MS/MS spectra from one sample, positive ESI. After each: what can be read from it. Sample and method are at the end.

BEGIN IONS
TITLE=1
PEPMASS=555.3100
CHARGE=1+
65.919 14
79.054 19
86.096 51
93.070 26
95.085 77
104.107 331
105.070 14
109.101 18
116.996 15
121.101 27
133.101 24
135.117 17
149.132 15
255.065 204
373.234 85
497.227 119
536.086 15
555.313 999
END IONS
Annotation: Small ions: 135.117 C10H15+, 133.101 C10H13+, 121.101 C9H13+, 109.101 C8H13+, 104.107 C5H14NO+, 95.085 C7H11+, 93.070 C7H9+, 86.096 C5H12N+, 79.054 C6H7+. Commonly read as 104.107 (choline), 86.096 (leucine or isoleucine immonium), though other structures fit. No formula scored well. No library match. Eluted at 5.1 min.

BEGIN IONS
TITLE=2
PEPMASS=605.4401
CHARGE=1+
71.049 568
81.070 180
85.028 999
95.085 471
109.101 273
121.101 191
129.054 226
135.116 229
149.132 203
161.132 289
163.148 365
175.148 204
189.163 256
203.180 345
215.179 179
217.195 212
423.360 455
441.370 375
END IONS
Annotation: C36H61O7+; most likely C36H60O7 as [M+H]+. No structure assigned. (p = 0.71). Eluted at 5.1 min.
Annotated peaks: 423.360 C30H47O+ loss of C6H14O6 | 217.195 C16H25+ | 215.179 C16H23+ | 203.180 C15H23+ | 189.163 C14H21+ | 175.148 C13H19+ | 163.148 C12H19+ | 161.132 C12H17+ | 149.132 C11H17+ | 135.116 C10H15+ | 129.054 C6H9O3+ | 121.101 C9H13+ | 109.101 C8H13+ | 95.085 C7H11+ | 85.028 C4H5O2+ | 81.070 C6H9+ | 71.049 C4H7O+

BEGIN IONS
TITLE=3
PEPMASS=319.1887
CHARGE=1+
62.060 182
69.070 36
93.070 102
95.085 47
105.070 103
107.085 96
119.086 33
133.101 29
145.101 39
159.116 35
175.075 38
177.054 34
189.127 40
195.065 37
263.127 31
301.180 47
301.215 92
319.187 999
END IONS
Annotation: Losses from the precursor: C4H8 to 263.127. Small ions: 159.116 C12H15+, 145.101 C11H13+, 133.101 C10H13+, 119.086 C9H11+, 107.085 C8H11+, 105.070 C8H9+, 95.085 C7H11+, 93.070 C7H9+, 69.070 C5H9+, 62.060 C2H8NO+. No formula scored well. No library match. Eluted at 5.2 min.

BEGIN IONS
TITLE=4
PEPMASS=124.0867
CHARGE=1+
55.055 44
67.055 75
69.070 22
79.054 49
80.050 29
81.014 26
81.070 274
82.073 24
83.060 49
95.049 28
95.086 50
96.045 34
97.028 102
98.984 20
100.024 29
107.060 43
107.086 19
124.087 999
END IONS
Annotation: C6H10N3+; most likely C6H9N3 as [M+H]+. No structure assigned. Eluted at 5.1 min.

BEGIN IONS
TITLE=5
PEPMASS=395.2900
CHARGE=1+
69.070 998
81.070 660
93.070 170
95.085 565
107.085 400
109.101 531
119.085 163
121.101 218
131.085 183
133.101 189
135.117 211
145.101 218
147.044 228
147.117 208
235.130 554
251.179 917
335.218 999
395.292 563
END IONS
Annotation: Small ions: 147.117 C11H15+, 145.101 C11H13+, 135.117 C10H15+, 133.101 C10H13+, 131.085 C10H11+, 121.101 C9H13+, 119.085 C9H11+, 109.101 C8H13+, 107.085 C8H11+, 95.085 C7H11+, 93.070 C7H9+, 81.070 C6H9+, 69.070 C5H9+. No formula scored well. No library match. Eluted at 5.1 min.

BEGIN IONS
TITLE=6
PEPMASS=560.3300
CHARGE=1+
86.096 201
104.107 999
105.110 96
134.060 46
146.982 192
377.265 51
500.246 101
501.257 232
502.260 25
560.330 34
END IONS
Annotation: Probably LPC 18:1;O, C26H52NO8P, as [M+Na]+. (p = 0.87). Eluted at 5.1 min.
Annotated peaks: 560.330 C26H52NNaO8P+ precursor | 501.257 C23H43NaO8P+ loss of C3H9N | 377.265 C21H38NaO4+ loss of C5H14NO4P | 146.982 C2H5NaO4P+ | 134.060 C8H8NO+ | 104.107 C5H14NO+ | 86.096 C5H12N+

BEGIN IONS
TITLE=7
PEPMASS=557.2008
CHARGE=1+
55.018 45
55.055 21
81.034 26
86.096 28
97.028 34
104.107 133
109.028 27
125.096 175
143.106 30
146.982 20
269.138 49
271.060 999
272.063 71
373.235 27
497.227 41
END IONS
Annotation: Small ions: 125.096 C8H13O+, 104.107 C5H14NO+. No formula scored well. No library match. Eluted at 5.2 min.

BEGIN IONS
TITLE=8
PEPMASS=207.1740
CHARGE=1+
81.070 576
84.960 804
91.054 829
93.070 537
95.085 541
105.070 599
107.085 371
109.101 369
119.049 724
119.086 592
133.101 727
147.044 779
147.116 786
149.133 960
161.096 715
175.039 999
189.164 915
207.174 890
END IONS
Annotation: The ion is C14H23O+. (p = 1.00). Eluted at 5.1 min.
Annotated peaks: 207.174 C14H23O+ precursor | 189.164 C14H21+ loss of H2O | 149.133 C11H17+ loss of C3H6O | 147.116 C11H15+ loss of C3H8O | 133.101 C10H13+ loss of C4H10O | 119.086 C9H11+ loss of C5H12O | 109.101 C8H13+ loss of C6H10O | 107.085 C8H11+ loss of C6H12O | 105.070 C8H9+ loss of C6H14O | 95.085 C7H11+ loss of C7H12O | 93.070 C7H9+ loss of C7H14O | 91.054 C7H7+ loss of C7H16O | 81.070 C6H9+ loss of C8H14O

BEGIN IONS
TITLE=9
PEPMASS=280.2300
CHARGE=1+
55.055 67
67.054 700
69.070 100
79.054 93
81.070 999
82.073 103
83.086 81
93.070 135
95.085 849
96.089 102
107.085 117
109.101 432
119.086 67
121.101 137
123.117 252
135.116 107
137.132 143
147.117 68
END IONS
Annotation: Small ions: 79.054 C6H7+, 69.070 C5H9+, 67.054 C5H7+, 55.055 C4H7+. No formula scored well. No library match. Eluted at 5.1 min.

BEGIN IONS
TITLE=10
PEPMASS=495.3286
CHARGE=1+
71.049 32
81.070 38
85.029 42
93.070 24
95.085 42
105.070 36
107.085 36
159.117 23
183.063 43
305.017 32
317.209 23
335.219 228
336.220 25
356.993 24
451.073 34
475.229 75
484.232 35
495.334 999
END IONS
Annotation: Small ions: 159.117 C12H15+, 107.085 C8H11+, 105.070 C8H9+, 95.085 C7H11+, 93.070 C7H9+, 85.029 C4H5O2+, 81.070 C6H9+, 71.049 C4H7O+. No formula scored well. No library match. Eluted at 5.3 min.

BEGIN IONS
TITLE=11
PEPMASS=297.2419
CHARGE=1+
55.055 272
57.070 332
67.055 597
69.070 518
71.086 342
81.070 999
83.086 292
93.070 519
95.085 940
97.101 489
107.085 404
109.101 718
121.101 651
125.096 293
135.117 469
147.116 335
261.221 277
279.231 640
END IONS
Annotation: A weak lead: FA 18:1;O2, C18H34O4, [M+H-H2O]+. (p = 0.54). Eluted at 5.2 min.
Annotated peaks: 279.231 C18H31O2+ loss of H2O | 261.221 C18H29O+ loss of 2 H2O | 147.116 C11H15+ loss of C7H18O3 | 135.117 C10H15+ loss of C8H18O3 | 125.096 C8H13O+ loss of C10H20O2 | 121.101 C9H13+ loss of C9H20O3 | 109.101 C8H13+ loss of C10H20O3 | 107.085 C8H11+ loss of C10H22O3 | 97.101 C7H13+ | 95.085 C7H11+ | 93.070 C7H9+ | 83.086 C6H11+ | 81.070 C6H9+ | 71.086 C5H11+ | 69.070 C5H9+ | 67.055 C5H7+ | 57.070 C4H9+ | 55.055 C4H7+

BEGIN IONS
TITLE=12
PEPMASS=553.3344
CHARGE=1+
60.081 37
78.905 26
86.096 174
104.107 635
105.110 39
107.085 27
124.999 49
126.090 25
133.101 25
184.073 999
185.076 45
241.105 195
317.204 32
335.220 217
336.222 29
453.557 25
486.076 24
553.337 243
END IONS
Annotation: Small ions: 104.107 C5H14NO+, 86.096 C5H12N+. Commonly read as 104.107 (choline), though other structures fit. No formula scored well. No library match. Eluted at 5.1 min.

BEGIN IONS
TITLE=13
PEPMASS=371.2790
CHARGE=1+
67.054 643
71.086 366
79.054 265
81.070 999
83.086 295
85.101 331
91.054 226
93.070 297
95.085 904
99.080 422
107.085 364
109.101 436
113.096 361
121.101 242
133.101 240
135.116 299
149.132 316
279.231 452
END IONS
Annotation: C21H39O5+; most likely C21H38O5 as [M+H]+. No structure assigned. (p = 0.72). Eluted at 5.1 min.
Annotated peaks: 279.231 C18H31O2+ loss of C3H8O3 | 149.132 C11H17+ | 135.116 C10H15+ | 133.101 C10H13+ | 121.101 C9H13+ | 113.096 C7H13O+ | 109.101 C8H13+ | 107.085 C8H11+ | 99.080 C6H11O+ | 95.085 C7H11+ | 93.070 C7H9+ | 91.054 C7H7+ | 85.101 C6H13+ | 83.086 C6H11+ | 81.070 C6H9+ | 79.054 C6H7+ | 71.086 C5H11+ | 67.054 C5H7+

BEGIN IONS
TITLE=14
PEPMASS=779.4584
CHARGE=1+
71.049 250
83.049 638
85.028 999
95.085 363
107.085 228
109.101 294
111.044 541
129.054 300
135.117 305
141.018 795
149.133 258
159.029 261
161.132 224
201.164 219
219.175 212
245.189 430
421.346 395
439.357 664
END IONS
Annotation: Tentative composition C42H67O13+. (p = 0.80). Eluted at 5.2 min.
Annotated peaks: 439.357 C30H47O2+ | 421.346 C30H45O+ | 245.189 C17H25O+ | 219.175 C15H23O+ | 201.164 C15H21+ | 161.132 C12H17+ | 159.029 C6H7O5+ | 149.133 C11H17+ | 141.018 C6H5O4+ | 135.117 C10H15+ | 129.054 C6H9O3+ | 111.044 C6H7O2+ | 109.101 C8H13+ | 107.085 C8H11+ | 95.085 C7H11+ | 85.028 C4H5O2+ | 83.049 C5H7O+ | 71.049 C4H7O+

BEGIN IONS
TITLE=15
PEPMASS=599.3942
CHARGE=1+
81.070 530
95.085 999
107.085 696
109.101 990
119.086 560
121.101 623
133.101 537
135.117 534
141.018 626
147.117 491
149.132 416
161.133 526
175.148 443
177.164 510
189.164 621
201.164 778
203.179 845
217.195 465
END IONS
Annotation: Tentatively soyasapogenol B 3-O-beta-glucuronide, CC1(C)CC(O)C2(C)CCC3(C)C(=CCC4C5(C)CCC(OC6OC(C(=O)O)C(O)C(O)C6O)C(C)(CO)C5CCC43C)C2C1 or a related isomer (C36H58O9, [M+H-2H2O]+). (p = 0.50). Eluted at 5.3 min.
Annotated peaks: 217.195 C16H25+ | 203.179 C15H23+ | 201.164 C15H21+ | 189.164 C14H21+ | 177.164 C13H21+ | 175.148 C13H19+ | 161.133 C12H17+ | 149.132 C11H17+ | 147.117 C11H15+ | 141.018 C6H5O4+ | 135.117 C10H15+ | 133.101 C10H13+ | 121.101 C9H13+ | 119.086 C9H11+ | 109.101 C8H13+ | 107.085 C8H11+ | 95.085 C7H11+ | 81.070 C6H9+
Structure candidates for C36H58O9 [M+H-2H2O]+, most likely first: soyasapogenol B 3-O-beta-glucuronide, CC1(C)CC(O)C2(C)CCC3(C)C(=CCC4C5(C)CCC(OC6OC(C(=O)O)C(O)C(O)C6O)C(C)(CO)C5CCC43C)C2C1: 24% | not listed: 76%

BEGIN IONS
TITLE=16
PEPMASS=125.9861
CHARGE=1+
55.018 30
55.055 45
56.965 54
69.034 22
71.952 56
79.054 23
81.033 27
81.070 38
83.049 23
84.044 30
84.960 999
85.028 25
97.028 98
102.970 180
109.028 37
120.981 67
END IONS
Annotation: Reads as calcium adduct ion (CaC3H4NO2+). (p = 0.65). Eluted at 5.2 min.

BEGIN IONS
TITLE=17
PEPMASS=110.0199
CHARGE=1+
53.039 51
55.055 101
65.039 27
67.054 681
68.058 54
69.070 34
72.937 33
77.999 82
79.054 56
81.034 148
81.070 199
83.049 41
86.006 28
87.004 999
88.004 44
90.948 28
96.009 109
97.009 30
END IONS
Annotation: No formula scored well. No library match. Eluted at 5.3 min.

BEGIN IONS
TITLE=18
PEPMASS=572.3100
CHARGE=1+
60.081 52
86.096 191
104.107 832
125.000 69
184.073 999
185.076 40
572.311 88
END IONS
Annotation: Small ions: 104.107 C5H14NO+, 86.096 C5H12N+, 60.081 C3H10N+. Commonly read as 104.107 (choline), though other structures fit. No formula scored well. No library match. Eluted at 5.2 min.

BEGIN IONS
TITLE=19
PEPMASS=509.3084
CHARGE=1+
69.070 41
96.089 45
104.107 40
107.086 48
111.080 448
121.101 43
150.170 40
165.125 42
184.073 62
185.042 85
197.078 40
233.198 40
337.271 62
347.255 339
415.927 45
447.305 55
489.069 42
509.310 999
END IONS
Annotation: Tentative composition C26H46NaO8+. (p = 0.55). Eluted at 5.2 min.
Annotated peaks: 509.310 C26H46NaO8+ precursor | 347.255 C20H36NaO3+ loss of C6H10O5 | 337.271 C19H38NaO3+ loss of C7H8O5 | 197.078 C8H14NaO4+ | 185.042 C6H10NaO5+ | 184.073 C9H12O4+• | 165.125 C9H18NaO+ | 121.101 C9H13+ | 111.080 C7H11O+ | 107.086 C8H11+ | 69.070 C5H9+

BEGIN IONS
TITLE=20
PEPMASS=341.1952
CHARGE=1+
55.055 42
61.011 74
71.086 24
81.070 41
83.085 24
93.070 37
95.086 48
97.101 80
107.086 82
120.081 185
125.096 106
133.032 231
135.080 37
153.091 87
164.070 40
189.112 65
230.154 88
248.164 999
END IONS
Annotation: Small ions: 125.096 C8H13O+, 120.081 C8H10N+, 107.086 C8H11+, 97.101 C7H13+. Commonly read as 120.081 (phenylalanine immonium), though other structures fit. No formula scored well. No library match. Eluted at 5.2 min.

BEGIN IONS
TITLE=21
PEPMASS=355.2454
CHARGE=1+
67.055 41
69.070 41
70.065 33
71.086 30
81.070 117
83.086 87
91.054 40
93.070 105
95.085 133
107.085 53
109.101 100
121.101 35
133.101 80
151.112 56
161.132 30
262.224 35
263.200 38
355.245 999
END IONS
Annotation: Small ions: 161.132 C12H17+, 151.112 C10H15O+, 133.101 C10H13+, 121.101 C9H13+, 109.101 C8H13+, 107.085 C8H11+, 95.085 C7H11+, 93.070 C7H9+, 91.054 C7H7+, 83.086 C6H11+, 81.070 C6H9+, 71.086 C5H11+, 70.065 C4H8N+, 69.070 C5H9+, 67.055 C5H7+. Commonly read as 91.054 (benzyl or tropylium), 70.065 (proline immonium), though other structures fit. No formula scored well. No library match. Eluted at 5.2 min.

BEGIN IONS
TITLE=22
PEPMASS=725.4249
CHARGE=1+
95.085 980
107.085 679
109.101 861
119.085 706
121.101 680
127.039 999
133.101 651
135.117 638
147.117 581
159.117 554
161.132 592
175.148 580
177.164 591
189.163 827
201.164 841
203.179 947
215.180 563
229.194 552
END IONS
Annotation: Tentative formulas, best first: C42H61O10+ 0.72. The first would be C42H60O10 as [M+H]+. Assuming C42H61O10+: fragment formulas: 229.194 C17H25+, 215.180 C16H23+, 203.179 C15H23+, 201.164 C15H21+, 189.163 C14H21+, 177.164 C13H21+, 175.148 C13H19+, 161.132 C12H17+, 159.117 C12H15+, 147.117 C11H15+, 135.117 C10H15+, 133.101 C10H13+, 127.039 C6H7O3+, 121.101 C9H13+, 119.085 C9H11+, 109.101 C8H13+, 107.085 C8H11+, 95.085 C7H11+. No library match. Eluted at 5.3 min.

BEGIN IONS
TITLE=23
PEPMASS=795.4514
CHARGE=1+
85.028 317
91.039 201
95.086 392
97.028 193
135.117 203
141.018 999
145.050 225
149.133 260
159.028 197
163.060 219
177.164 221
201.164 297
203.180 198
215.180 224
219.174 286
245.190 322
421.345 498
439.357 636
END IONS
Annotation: C42H67O14+; most likely C42H66O14 as [M+H]+. No structure assigned. Likely class: Prenol lipids. (p = 0.87). Eluted at 5.2 min.
Annotated peaks: 439.357 C30H47O2+ | 421.345 C30H45O+ | 245.190 C17H25O+ | 219.174 C15H23O+ | 215.180 C16H23+ | 203.180 C15H23+ | 201.164 C15H21+ | 177.164 C13H21+ | 163.060 C6H11O5+ | 159.028 C6H7O5+ | 149.133 C11H17+ | 145.050 C6H9O4+ | 141.018 C6H5O4+ | 135.117 C10H15+ | 97.028 C5H5O2+ | 95.086 C7H11+ | 91.039 C3H7O3+ | 85.028 C4H5O2+
Structure candidates for C42H66O14 [M+H]+, most likely first: CC1(C)CC(=O)C2(C)CCC3(C)C(=CCC4C5(C)CCC(OC6OC(C(=O)O)C(O)C(O)C6OC6OC(CO)C(O)C(O)C6O)C(C)(CO)C5CCC43C)C2C1: 14% | not listed: 86%

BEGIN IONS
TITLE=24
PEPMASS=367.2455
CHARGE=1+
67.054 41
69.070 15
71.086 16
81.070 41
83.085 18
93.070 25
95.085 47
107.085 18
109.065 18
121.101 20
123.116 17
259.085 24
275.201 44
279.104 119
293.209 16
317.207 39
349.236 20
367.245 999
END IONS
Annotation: Tentative composition C21H35O5+. This scan alone may not settle the call. (p = 0.68). Eluted at 5.2 min.
Annotated peaks: 367.245 C21H35O5+ precursor | 349.236 C21H33O4+ loss of H2O | 275.201 C18H27O2+ loss of C3H8O3 | 123.116 C9H15+ | 121.101 C9H13+ | 109.065 C7H9O+ | 107.085 C8H11+ | 95.085 C7H11+ | 93.070 C7H9+ | 83.085 C6H11+ | 81.070 C6H9+ | 71.086 C5H11+ | 69.070 C5H9+ | 67.054 C5H7+

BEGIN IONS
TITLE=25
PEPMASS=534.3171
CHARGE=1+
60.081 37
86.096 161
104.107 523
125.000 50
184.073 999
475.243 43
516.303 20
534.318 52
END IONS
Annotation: Probably PC 18:2, C26H48NO8P, as [M+H]+. (p = 0.88). Eluted at 5.1 min.
Annotated peaks: 534.318 C26H49NO8P+ precursor | 184.073 C5H15NO4P+ | 125.000 C2H6O4P+ | 104.107 C5H14NO+ | 86.096 C5H12N+

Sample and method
Source given for the study: C57BL/6N
Acquired on: Q Exactive
Study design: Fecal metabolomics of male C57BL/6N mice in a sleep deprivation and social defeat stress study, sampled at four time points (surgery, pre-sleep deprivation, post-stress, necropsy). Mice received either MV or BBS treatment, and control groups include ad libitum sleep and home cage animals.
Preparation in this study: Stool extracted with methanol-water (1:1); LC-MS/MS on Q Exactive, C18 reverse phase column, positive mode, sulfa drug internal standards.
Latitude and longitude as deposited: 42.06 N, 87.67 W
Extract: methanol-water (1:1)
Time: pre sleep deprivation
Method: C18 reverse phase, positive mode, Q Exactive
Material: control food
Title: ONR Primary - Stool
